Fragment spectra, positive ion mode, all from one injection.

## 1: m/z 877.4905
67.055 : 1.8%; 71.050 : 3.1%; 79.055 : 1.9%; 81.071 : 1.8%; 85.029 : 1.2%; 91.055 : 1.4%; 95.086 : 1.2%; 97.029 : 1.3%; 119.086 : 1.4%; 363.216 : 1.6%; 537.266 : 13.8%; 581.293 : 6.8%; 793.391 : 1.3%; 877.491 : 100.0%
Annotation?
By mass alone: 119.086 C9H11+, 97.029 C5H5O2+, 95.086 C7H11+, 91.055 C7H7+, 85.029 C4H5O2+, 81.071 C6H9+, 79.055 C6H7+. No formula scored well. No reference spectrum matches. Retention time: 10.3 min.

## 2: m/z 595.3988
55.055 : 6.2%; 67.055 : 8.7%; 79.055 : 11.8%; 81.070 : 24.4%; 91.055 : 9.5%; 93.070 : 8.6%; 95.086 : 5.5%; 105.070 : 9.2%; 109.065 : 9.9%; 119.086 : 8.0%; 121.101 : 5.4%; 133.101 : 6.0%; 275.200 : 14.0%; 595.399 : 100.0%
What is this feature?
By mass alone: 133.101 C10H13+, 121.101 C9H13+, 119.086 C9H11+, 109.065 C7H9O+, 105.070 C8H9+, 95.086 C7H11+, 93.070 C7H9+, 91.055 C7H7+, 81.070 C6H9+, 79.055 C6H7+. Often a marker: 91.055 (benzyl or tropylium); isomers are possible. No formula scored well. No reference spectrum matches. Retention time: 10.3 min.

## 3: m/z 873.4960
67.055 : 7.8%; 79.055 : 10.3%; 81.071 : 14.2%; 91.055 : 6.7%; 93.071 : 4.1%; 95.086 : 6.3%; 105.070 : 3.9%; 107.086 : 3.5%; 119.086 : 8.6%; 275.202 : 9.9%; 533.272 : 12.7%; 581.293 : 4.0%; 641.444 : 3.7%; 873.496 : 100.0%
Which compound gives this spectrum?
By mass alone: 119.086 C9H11+, 105.070 C8H9+, 95.086 C7H11+, 93.071 C7H9+, 91.055 C7H7+, 81.071 C6H9+, 79.055 C6H7+. Often a marker: 91.055 (benzyl or tropylium); isomers are possible. No formula scored well. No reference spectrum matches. Retention time: 10.4 min.

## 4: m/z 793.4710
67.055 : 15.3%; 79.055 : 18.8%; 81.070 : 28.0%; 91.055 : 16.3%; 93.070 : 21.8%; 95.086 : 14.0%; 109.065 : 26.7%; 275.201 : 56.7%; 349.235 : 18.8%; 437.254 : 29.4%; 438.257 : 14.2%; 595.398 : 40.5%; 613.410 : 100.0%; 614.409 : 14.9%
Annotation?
Ion formula probably C43H69O13+. Another ion of the same compound would help confirm this. Confidence 0.77. Retention time: 10.5 min.
Fragment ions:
- 613.410 = C37H57O7+
- 437.254 = C24H37O7+
- 275.201 = C18H27O2+
- 109.065 = C7H9O+
- 95.086 = C7H11+
- 93.070 = C7H9+
- 91.055 = C7H7+
- 81.070 = C6H9+
- 79.055 = C6H7+
- 67.055 = C5H7+

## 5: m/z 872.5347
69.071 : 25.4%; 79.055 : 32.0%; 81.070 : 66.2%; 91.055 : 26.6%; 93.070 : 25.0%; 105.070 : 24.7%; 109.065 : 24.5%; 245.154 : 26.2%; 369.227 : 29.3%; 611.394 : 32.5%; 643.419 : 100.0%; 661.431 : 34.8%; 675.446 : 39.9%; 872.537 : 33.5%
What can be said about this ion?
By mass alone: 109.065 C7H9O+, 105.070 C8H9+, 93.070 C7H9+, 91.055 C7H7+, 81.070 C6H9+, 79.055 C6H7+, 69.071 C5H9+. Often a marker: 91.055 (benzyl or tropylium); isomers are possible. No formula scored well. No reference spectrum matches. Retention time: 10.5 min.

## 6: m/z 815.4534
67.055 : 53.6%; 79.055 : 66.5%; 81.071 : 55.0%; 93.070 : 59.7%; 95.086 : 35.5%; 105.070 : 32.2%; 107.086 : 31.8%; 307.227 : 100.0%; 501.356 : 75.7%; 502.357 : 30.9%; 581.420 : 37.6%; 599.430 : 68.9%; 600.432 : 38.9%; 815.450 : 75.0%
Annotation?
By mass alone: 107.086 C8H11+, 105.070 C8H9+, 95.086 C7H11+, 93.070 C7H9+, 81.071 C6H9+, 79.055 C6H7+. No formula scored well. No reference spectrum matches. Retention time: 10.5 min.

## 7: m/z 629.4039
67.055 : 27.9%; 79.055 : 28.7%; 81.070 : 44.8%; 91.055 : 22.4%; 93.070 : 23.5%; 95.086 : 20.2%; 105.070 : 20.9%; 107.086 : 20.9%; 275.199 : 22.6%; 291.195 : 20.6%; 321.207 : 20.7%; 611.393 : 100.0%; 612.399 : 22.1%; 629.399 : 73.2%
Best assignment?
By mass alone: 107.086 C8H11+, 105.070 C8H9+, 95.086 C7H11+, 93.070 C7H9+, 91.055 C7H7+, 81.070 C6H9+, 79.055 C6H7+. Often a marker: 91.055 (benzyl or tropylium); isomers are possible. No formula scored well. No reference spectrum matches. Retention time: 10.6 min.

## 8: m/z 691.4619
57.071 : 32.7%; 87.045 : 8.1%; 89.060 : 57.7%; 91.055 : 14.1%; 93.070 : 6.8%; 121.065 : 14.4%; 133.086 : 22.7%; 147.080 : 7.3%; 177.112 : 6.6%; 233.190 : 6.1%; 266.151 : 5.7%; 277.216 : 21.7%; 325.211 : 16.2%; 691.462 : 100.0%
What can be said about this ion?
Ion formula probably C36H67O12+. Confidence 0.56. Retention time: 10.6 min.
Chance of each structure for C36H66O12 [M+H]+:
- Octoxynol-11, CC(C)(C)CC(C)(C)c1ccc(OCCOCCOCCOCCOCCOCCOCCOCCOCCOCCOCCO)cc1: 10%
- CCCCCCCCc1ccc(OCCOCCOCCOCCOCCOCCOCCOCCOCCOCCOCCO)cc1: 9%
- CCCCCCCCOCCOCCOCCOCCOCCOCCOCCOCCOCCOCCOCCOc1ccccc1: 4%
- not listed: 77%
Fragment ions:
- 691.462 = C36H67O12+ (precursor)
- 233.190 = C16H25O+
- 177.112 = C8H17O4+
- 147.080 = C10H11O+
- 133.086 = C6H13O3+
- 121.065 = C8H9O+
- 93.070 = C7H9+
- 91.055 = C7H7+
- 89.060 = C4H9O2+
- 87.045 = C4H7O2+
- 57.071 = C4H9+

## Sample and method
Sample: run type: pooled QC
Title: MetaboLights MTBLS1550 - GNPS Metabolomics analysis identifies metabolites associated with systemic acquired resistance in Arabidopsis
Keywords: GNPS Metabolomics MetaboLights
Accession: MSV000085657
